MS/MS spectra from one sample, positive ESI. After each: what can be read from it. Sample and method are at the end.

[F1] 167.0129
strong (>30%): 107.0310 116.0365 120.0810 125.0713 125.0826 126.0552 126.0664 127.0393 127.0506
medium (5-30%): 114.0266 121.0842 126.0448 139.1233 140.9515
Formula: undetermined. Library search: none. Retention time: 7.1 min.

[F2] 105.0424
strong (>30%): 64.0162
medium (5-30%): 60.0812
Tentative composition C4H6N2Na+. Estimated probability 0.80. Retention time: 6.9 min.
Assigned peaks: 64.0162: C2H3NNa+

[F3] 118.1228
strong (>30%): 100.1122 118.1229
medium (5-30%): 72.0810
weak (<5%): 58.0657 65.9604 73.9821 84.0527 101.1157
Likely N,N-Diethylethanolamine, CCN(CC)CCO (C6H15NO, [M+H]+). Class: Organonitrogen compounds. Estimated probability 0.79. Retention time: 6.8 min.
Assigned peaks: 58.0657: C3H8N+ | 72.0810: C4H10N+ | 100.1122: C6H14N+ | 118.1229: C6H16NO+ precursor
Structure candidates for C6H15NO [M+H]+, most likely first: N,N-Diethylethanolamine, CCN(CC)CCO (79%) | none of these (21%)

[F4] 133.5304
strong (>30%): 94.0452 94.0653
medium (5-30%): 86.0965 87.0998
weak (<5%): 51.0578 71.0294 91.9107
Formula: undetermined. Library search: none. Retention time: 7.0 min.

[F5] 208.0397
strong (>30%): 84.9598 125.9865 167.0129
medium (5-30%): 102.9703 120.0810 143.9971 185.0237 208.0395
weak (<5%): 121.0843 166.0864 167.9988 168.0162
Probably not a sample metabolite as such: calcium adduct ion, CaC7H10N3O2+. Estimated probability 0.60. Retention time: 7.1 min.

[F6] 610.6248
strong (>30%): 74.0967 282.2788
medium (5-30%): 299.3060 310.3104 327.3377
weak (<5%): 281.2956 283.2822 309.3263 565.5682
Candidate ion formulas, none certain: C38H80N3O2+ 0.84. The first would be C38H79N3O2 as [M+H]+. Assuming C38H80N3O2+: peaks explained: 327.3377 C20H43N2O+, 310.3104 C20H40NO+, 299.3060 C18H39N2O+, 282.2788 C18H36NO+, 281.2956 C18H37N2+, 74.0967 C4H12N+. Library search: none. Retention time: 6.7 min.

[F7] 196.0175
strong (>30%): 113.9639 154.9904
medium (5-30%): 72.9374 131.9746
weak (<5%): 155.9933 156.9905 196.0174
Likely inorganic or metal-containing ion. Estimated probability 0.80. Retention time: 7.0 min.

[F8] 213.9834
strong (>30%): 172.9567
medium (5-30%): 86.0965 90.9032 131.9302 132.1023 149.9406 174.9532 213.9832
Likely inorganic or metal-containing ion. Estimated probability 0.80. Retention time: 7.0 min.

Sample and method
Species: Staphylococcus aureus
Mass spectrometer: Q Exactive
Preparation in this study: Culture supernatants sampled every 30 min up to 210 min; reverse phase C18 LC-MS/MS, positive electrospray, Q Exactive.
Run details: method: C18 reverse phase, positive mode, Q Exactive; material: culture supernatant; medium: RPMI + 10% LB; time: 210 min
Data set: U01 ReDU-MS2 Staphylococcus Aureus USA300 Orbitrap Tandem MS
MassIVE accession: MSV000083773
